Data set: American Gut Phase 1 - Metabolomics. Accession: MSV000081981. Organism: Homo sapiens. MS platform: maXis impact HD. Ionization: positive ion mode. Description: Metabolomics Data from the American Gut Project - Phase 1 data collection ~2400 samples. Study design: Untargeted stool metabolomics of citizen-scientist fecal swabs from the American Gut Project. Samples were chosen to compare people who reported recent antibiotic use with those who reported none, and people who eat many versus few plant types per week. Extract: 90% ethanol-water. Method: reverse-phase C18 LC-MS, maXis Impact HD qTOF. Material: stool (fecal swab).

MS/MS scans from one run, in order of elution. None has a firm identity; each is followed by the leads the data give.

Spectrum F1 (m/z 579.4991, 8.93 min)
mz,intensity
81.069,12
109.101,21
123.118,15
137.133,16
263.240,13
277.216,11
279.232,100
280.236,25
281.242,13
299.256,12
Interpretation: Tentative composition C36H67O5+. A better scan would help confirm this.
Peak assignments: 279.232 = C18H31O2+ | 277.216 = C18H29O2+ | 137.133 = C10H17+ | 123.118 = C9H15+ | 109.101 = C8H13+ | 81.069 = C6H9+
Possible structures for C36H66O5 [M+H]+ (probability): CCCCCCC(O)CC=CCCCCCCCC(=O)OC(CC=CCCCCCCCC(=O)O)CCCCCC: 0.06 | CCCCCCC(O)CC=CCCCCCCCC(=O)OC(=O)CCCCCCCC=CCC(O)CCCCCC: 0.04 | not listed: 0.90

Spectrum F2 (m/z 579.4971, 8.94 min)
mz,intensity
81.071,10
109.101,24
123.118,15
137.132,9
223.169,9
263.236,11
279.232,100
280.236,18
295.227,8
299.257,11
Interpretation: Tentative composition C36H67O5+. A better scan would help confirm this.
Peak assignments: 295.227 = C18H31O3+ | 279.232 = C18H31O2+ | 263.236 = C18H31O+ | 223.169 = C14H23O2+ | 137.132 = C10H17+ | 109.101 = C8H13+ | 81.071 = C6H9+

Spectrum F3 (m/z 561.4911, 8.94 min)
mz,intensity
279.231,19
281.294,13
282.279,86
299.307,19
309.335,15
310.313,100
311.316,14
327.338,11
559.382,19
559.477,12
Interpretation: Tentative composition C36H65O4+. A better scan would help confirm this. Some main peaks are unassigned, so the spectrum may be mixed.
